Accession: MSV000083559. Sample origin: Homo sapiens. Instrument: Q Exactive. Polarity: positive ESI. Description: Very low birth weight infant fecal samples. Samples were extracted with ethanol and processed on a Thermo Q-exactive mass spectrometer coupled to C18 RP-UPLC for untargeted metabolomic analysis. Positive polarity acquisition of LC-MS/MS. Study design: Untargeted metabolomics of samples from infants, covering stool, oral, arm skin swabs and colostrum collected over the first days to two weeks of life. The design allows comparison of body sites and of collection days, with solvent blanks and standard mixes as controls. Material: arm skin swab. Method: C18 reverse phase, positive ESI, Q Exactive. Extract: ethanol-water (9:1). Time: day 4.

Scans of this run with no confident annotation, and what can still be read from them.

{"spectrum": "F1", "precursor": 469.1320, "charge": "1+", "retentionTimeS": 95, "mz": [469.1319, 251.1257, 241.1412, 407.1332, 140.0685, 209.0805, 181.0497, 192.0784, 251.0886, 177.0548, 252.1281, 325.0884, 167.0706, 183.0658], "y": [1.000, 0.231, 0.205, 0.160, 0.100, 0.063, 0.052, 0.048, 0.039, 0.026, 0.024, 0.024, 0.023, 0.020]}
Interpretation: [M+Na]+ of C19H26O12; a weak lead is COc1cc(OC2OC(COC(=O)CC(C)(O)CC(=O)O)C(O)C(O)C2O)ccc1O or something close to it. Confidence 0.51.
Candidates for C19H26O12 [M+Na]+, with the chance of each: COc1cc(OC2OC(COC(=O)CC(C)(O)CC(=O)O)C(O)C(O)C2O)ccc1O: 0.41 | not listed: 0.59
Peak formulas, by exact mass: 167.0706: C9H11O3+ | 177.0548: C10H9O3+ | 181.0497: C9H9O4+ | 183.0658: C9H11O4+ | 192.0784: C11H12O3+• | 209.0805: C11H13O4+ | 241.1412: C11H22NaO4+ | 251.0886: C11H16NaO5+ | 251.1257: C12H20NaO4+ | 325.0884: C13H18NaO8+ | 407.1332: C18H24NaO9+ (loss of CH2O3) | 469.1319: precursor

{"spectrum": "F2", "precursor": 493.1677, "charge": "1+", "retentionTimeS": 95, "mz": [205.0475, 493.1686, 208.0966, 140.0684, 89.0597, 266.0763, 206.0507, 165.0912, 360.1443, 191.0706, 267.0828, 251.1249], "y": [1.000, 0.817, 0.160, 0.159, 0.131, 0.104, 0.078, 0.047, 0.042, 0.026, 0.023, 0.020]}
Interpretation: Likely formula C22H30O11 ([M+Na]+, ion C22H30NaO11+). This scan alone may not settle the call. Confidence 0.90.
Candidates for C22H30O11 [M+Na]+, with the chance of each: COc1cc(C(O)C(CO)Oc2c(OC)cc(C(O)C(O)CO)cc2OC)cc(OC)c1O (in silico): 0.16 | not listed: 0.84
Peak formulas, by exact mass: 89.0597: C4H9O2+ | 165.0912: C10H13O2+ | 205.0475: C9H10NaO4+ | 266.0763: C11H15NaO6+• | 493.1686: precursor

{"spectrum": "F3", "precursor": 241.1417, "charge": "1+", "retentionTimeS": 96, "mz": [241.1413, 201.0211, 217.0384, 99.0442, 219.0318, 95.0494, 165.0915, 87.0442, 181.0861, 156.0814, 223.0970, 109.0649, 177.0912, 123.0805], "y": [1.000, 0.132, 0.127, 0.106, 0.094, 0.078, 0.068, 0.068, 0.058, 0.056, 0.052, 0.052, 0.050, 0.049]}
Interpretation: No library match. Formula: undetermined. Low-mass fragments fit 87.0442 C4H7O2+.

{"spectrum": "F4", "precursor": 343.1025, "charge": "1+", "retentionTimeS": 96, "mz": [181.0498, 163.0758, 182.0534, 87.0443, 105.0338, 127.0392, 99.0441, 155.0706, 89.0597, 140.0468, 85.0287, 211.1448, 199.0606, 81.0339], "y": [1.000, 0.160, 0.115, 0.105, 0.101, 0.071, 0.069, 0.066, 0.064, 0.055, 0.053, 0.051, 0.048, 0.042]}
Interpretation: [M+H-H2O]+ of C15H20O10; a weak lead is COc1cc(C(=O)OCC2OC(O)C(O)C(O)C2O)cc(OC)c1O or something close to it. Likely class: Tannins. Confidence 0.55.
Candidates, with the chance of each: COc1cc(C(=O)OCC2OC(O)C(O)C(O)C2O)cc(OC)c1O as [M+H-H2O]+: 0.55 | Benzoic acid + 1O, 2MeO, O-Hex, COc1cc(C(=O)OC2OC(CO)C(O)C(O)C2O)cc(OC)c1O as [M+H-H2O]+: 0.09 | COc1cc2cc(OC)c1OC1OC(COC2=O)C(O)C(O)C1O as [M+H]+: 0.03 | not listed: 0.33
Peak formulas, by exact mass: 81.0339: C5H5O+ | 85.0287: C4H5O2+ | 87.0443: C4H7O2+ | 89.0597: C4H9O2+ | 99.0441: C5H7O2+ | 105.0338: C7H5O+ | 127.0392: C6H7O3+ | 155.0706: C8H11O3+ | 163.0758: C10H11O2+ | 181.0498: C9H9O4+ | 199.0606: C9H11O5+

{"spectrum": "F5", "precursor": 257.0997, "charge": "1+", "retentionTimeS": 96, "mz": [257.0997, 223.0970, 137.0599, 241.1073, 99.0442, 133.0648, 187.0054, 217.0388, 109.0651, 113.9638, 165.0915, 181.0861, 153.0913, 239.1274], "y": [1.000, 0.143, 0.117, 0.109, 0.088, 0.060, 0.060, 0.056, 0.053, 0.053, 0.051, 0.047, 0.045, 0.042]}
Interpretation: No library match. Formula: undetermined.

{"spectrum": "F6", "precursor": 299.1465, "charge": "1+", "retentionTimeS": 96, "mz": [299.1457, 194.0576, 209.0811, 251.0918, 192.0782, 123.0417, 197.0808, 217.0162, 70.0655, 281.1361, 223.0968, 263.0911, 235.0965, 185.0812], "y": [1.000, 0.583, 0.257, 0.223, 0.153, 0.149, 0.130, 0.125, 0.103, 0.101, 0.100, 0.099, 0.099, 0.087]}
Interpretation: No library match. Formula: undetermined. Neutral losses: H2O to 281.1361. Low-mass fragments fit 70.0655 C4H8N+. Possible markers: 70.0655 (proline immonium).

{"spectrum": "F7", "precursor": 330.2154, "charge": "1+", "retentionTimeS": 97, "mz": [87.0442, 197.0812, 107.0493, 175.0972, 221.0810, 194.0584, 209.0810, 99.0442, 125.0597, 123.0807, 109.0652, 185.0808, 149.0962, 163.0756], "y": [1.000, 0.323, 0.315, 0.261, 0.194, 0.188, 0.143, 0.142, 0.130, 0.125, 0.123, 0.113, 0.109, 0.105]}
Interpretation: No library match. Formula: undetermined. Low-mass fragments fit 87.0442 C4H7O2+.

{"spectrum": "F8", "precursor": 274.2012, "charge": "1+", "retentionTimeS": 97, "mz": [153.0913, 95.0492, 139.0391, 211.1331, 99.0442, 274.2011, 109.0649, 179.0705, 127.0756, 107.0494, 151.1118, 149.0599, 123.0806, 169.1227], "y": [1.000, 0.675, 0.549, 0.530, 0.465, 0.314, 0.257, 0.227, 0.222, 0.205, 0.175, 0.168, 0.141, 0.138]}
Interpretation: Tentative composition C14H28NO4+. This scan alone may not settle the call. Confidence 0.83.
Peak formulas, by exact mass: 95.0492: C6H7O+ | 99.0442: C5H7O2+ | 107.0494: C7H7O+ | 109.0649: C7H9O+ | 127.0756: C7H11O2+ | 139.0391: C7H7O3+ | 149.0599: C9H9O2+ | 169.1227: C10H17O2+ | 211.1331: C12H19O3+ (loss of C2H9NO) | 274.2011: precursor
